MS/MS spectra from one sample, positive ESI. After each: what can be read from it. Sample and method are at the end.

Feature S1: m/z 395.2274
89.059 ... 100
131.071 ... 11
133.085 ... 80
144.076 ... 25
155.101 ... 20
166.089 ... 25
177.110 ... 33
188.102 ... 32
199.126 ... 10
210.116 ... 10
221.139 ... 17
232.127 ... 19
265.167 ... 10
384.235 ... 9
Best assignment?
Ion formula probably C18H35O9+. Another ion of the same compound would help confirm this. Retention 194 s.
Fragment ions: 221.139 C10H21O5+ | 133.085 C6H13O3+ | 89.059 C4H9O2+

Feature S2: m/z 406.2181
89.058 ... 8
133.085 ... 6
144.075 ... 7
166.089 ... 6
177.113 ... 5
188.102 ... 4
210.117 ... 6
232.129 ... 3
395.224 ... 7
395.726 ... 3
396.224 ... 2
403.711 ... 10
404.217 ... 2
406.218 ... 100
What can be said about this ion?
Likely magnesium adduct ion: MgC16H35N4O4Cl+. Retention 194 s.

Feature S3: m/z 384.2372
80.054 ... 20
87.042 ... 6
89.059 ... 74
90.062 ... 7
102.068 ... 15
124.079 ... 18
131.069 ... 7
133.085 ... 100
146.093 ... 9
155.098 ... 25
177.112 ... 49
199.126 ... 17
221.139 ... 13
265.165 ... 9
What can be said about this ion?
Ion formula probably C20H34NO6+. Another ion of the same compound would help confirm this. Retention 194 s.
Fragment ions: 265.165 C12H25O6+ | 221.139 C13H19NO2+• | 177.112 C8H17O4+ | 133.085 C6H13O3+ | 89.059 C4H9O2+

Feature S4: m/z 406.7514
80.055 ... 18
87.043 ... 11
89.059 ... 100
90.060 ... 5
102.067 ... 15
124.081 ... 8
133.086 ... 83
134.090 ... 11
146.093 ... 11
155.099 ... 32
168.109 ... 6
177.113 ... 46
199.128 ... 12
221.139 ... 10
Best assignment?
Low-mass fragments fit 89.059 C4H9O2+, 87.043 C4H7O2+. Commonly read as 89.059 (polyethylene glycol unit), though other structures fit. No formula scored well. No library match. Retention 196 s.

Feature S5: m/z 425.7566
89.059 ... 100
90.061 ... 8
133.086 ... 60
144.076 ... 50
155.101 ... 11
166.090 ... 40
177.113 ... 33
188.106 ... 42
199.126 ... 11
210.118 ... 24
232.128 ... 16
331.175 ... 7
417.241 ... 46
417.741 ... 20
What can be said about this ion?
Low-mass fragments fit 133.086 C6H13O3+, 89.059 C4H9O2+. Commonly read as 133.086 (polyethylene glycol unit), 89.059 (polyethylene glycol unit), though other structures fit. No formula scored well. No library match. Retention 197 s.

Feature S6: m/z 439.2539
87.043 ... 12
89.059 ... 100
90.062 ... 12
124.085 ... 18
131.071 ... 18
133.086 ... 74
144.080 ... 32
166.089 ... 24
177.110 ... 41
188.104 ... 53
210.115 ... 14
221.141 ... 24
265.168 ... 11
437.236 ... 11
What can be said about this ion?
Ion formula probably C20H39O10+. Another ion of the same compound would help confirm this. Retention 199 s.
Fragment ions: 133.086 C6H13O3+ | 89.059 C4H9O2+

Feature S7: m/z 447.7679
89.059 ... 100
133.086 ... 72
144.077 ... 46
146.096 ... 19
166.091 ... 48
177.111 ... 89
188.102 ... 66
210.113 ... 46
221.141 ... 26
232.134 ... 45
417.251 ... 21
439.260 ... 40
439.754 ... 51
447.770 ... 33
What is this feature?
Low-mass fragments fit 146.096 C10H12N+, 89.059 C4H9O2+. Commonly read as 89.059 (polyethylene glycol unit), though other structures fit. No formula scored well. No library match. Retention 199 s.

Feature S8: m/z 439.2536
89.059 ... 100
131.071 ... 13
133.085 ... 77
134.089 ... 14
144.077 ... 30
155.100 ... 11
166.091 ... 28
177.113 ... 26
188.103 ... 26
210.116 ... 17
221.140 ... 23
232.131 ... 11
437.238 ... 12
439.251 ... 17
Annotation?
Low-mass fragments fit 131.071 C6H11O3+, 89.059 C4H9O2+. Commonly read as 89.059 (polyethylene glycol unit), though other structures fit. No formula scored well. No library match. Retention 200 s.

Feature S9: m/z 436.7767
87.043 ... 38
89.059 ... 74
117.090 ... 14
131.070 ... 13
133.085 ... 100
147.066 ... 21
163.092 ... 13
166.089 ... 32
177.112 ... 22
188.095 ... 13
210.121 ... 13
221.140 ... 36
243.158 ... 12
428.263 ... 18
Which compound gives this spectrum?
Low-mass fragments fit 131.070 C6H11O3+, 89.059 C4H9O2+, 87.043 C4H7O2+. Commonly read as 89.059 (polyethylene glycol unit), though other structures fit. No formula scored well. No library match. Retention 201 s.

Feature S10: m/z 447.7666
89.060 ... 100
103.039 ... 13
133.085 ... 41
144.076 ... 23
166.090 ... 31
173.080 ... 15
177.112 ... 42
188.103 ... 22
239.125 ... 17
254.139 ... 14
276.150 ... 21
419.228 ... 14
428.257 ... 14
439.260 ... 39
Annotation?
Low-mass fragments fit 144.076 C5H10N3O2+, 103.039 C4H7O3+, 89.060 C4H9O2+. Commonly read as 89.060 (polyethylene glycol unit), though other structures fit. No formula scored well. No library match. Retention 201 s.

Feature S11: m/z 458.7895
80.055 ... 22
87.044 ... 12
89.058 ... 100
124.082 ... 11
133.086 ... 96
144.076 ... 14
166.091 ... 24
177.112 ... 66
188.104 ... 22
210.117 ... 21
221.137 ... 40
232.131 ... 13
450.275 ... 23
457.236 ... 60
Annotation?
Low-mass fragments fit 144.076 C5H10N3O2+, 87.044 C4H7O2+. No formula scored well. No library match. Retention 202 s.

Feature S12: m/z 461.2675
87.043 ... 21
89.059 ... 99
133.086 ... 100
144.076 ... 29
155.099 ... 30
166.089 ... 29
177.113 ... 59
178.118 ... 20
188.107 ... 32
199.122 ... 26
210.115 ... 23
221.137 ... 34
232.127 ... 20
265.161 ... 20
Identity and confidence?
Low-mass fragments fit 133.086 C6H13O3+, 89.059 C4H9O2+. Commonly read as 133.086 (polyethylene glycol unit), 89.059 (polyethylene glycol unit), though other structures fit. No formula scored well. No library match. Retention 203 s.

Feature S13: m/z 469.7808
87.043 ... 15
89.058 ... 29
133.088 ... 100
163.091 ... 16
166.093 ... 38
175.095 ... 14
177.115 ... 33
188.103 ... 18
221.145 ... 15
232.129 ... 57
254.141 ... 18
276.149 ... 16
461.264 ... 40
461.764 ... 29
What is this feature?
Low-mass fragments fit 87.043 C4H7O2+. No formula scored well. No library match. Retention 203 s.

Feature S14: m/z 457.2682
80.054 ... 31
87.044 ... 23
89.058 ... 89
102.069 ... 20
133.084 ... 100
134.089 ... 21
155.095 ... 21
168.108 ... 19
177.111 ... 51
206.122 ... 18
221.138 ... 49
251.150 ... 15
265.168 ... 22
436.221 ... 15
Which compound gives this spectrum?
Low-mass fragments fit 87.044 C4H7O2+. No formula scored well. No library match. Retention 203 s.

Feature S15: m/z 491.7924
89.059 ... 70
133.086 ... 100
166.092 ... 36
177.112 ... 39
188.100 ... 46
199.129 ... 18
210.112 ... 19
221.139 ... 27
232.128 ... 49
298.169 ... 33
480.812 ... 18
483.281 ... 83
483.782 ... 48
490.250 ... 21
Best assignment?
Low-mass fragments fit 133.086 C6H13O3+, 89.059 C4H9O2+. Commonly read as 133.086 (polyethylene glycol unit), 89.059 (polyethylene glycol unit), though other structures fit. No formula scored well. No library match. Retention 205 s.

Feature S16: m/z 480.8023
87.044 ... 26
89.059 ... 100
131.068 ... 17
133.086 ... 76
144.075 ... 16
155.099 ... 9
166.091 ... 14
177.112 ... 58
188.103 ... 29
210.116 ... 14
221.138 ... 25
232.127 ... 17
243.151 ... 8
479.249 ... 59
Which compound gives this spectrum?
Low-mass fragments fit 133.086 C6H13O3+, 89.059 C4H9O2+, 87.044 C4H7O2+. Commonly read as 133.086 (polyethylene glycol unit), 89.059 (polyethylene glycol unit), though other structures fit. No formula scored well. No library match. Retention 205 s.

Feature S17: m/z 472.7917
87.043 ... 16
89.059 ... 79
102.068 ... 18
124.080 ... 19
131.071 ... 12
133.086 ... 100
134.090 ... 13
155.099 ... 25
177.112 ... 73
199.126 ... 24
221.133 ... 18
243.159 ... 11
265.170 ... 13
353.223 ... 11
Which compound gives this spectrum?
Low-mass fragments fit 131.071 C6H11O3+, 89.059 C4H9O2+. Commonly read as 89.059 (polyethylene glycol unit), though other structures fit. No formula scored well. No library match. Retention 205 s.

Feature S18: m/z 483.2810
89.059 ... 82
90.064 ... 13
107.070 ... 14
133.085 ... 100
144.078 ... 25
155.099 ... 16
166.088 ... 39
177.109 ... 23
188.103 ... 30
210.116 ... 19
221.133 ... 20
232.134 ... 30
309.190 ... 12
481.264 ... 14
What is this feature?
Low-mass fragments fit 107.070 C4H11O3+, 89.059 C4H9O2+. Commonly read as 89.059 (polyethylene glycol unit), though other structures fit. No formula scored well. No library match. Retention 206 s.

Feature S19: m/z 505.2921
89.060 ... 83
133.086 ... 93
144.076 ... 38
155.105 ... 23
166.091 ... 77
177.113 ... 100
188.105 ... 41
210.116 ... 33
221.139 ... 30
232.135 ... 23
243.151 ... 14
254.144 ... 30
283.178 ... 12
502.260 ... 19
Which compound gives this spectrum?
Low-mass fragments fit 144.076 C5H10N3O2+, 89.060 C4H9O2+. Commonly read as 89.060 (polyethylene glycol unit), though other structures fit. No formula scored well. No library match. Retention 206 s.

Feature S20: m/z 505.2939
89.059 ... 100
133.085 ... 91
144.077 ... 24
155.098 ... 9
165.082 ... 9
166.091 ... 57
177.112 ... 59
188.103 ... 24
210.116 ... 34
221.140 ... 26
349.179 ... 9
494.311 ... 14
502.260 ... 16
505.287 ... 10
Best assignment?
Low-mass fragments fit 89.059 C4H9O2+. Commonly read as 89.059 (polyethylene glycol unit), though other structures fit. No formula scored well. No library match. Retention 207 s.

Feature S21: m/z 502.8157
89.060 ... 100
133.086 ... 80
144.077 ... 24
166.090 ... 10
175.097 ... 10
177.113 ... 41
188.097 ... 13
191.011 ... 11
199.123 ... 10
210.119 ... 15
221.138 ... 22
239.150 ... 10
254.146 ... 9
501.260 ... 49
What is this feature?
Low-mass fragments fit 89.060 C4H9O2+. Commonly read as 89.060 (polyethylene glycol unit), though other structures fit. No formula scored well. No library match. Retention 207 s.

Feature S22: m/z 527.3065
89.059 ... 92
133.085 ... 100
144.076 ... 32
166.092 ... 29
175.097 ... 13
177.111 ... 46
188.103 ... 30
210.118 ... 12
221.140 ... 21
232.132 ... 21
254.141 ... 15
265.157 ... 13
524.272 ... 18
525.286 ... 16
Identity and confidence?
Ion formula probably C24H47O12+. A better scan would help confirm this. Retention 210 s.

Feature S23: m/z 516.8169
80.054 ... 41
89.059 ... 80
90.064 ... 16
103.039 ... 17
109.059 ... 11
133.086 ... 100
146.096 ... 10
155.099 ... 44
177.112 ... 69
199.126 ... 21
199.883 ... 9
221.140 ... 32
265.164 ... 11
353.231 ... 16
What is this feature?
Low-mass fragments fit 146.096 C10H12N+, 133.086 C6H13O3+, 103.039 C4H7O3+, 89.059 C4H9O2+. Commonly read as 133.086 (polyethylene glycol unit), 89.059 (polyethylene glycol unit), though other structures fit. No formula scored well. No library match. Retention 210 s.

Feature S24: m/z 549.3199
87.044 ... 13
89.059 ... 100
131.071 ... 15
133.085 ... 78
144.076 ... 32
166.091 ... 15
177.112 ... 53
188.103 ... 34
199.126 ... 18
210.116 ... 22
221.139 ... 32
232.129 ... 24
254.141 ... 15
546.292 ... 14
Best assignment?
Low-mass fragments fit 144.076 C5H10N3O2+, 131.071 C6H11O3+, 89.059 C4H9O2+, 87.044 C4H7O2+. Commonly read as 89.059 (polyethylene glycol unit), though other structures fit. No formula scored well. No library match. Retention 212 s.

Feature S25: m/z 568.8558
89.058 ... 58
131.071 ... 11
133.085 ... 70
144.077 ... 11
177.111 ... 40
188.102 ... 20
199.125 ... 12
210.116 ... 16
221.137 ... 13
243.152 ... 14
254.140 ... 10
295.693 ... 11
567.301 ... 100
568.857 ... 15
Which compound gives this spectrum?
Low-mass fragments fit 131.071 C6H11O3+. No formula scored well. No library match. Retention 213 s.

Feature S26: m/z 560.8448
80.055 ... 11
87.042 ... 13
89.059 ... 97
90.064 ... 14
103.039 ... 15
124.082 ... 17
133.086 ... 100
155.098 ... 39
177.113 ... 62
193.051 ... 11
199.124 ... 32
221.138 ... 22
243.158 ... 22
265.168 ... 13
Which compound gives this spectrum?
Low-mass fragments fit 133.086 C6H13O3+, 103.039 C4H7O3+, 89.059 C4H9O2+. Commonly read as 133.086 (polyethylene glycol unit), 89.059 (polyethylene glycol unit), though other structures fit. No formula scored well. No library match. Retention 213 s.

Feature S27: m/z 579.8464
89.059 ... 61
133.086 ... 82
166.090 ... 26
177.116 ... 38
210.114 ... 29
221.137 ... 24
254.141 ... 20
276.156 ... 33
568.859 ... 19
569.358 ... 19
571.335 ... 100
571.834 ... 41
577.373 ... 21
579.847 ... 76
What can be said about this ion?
Low-mass fragments fit 133.086 C6H13O3+, 89.059 C4H9O2+. Commonly read as 133.086 (polyethylene glycol unit), 89.059 (polyethylene glycol unit), though other structures fit. No formula scored well. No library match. Retention 214 s.

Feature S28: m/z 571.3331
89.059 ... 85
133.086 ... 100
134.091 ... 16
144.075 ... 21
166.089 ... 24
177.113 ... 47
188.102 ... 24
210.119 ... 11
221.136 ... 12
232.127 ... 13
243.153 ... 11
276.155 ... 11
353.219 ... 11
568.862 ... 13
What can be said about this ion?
Ion formula probably C26H51O13+. Another ion of the same compound would help confirm this. Retention 214 s.

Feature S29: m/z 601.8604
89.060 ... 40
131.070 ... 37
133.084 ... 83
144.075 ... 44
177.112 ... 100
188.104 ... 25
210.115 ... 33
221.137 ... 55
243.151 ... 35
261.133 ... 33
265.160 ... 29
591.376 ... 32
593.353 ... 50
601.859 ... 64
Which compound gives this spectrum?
Low-mass fragments fit 131.070 C6H11O3+, 89.060 C4H9O2+. Commonly read as 89.060 (polyethylene glycol unit), though other structures fit. No formula scored well. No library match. Retention 217 s.

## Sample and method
Organism: Homo sapiens
Mass spectrometer: maXis impact HD
Sample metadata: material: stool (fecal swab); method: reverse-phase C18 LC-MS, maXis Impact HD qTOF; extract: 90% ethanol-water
Title: American Gut Phase 1 - Metabolomics
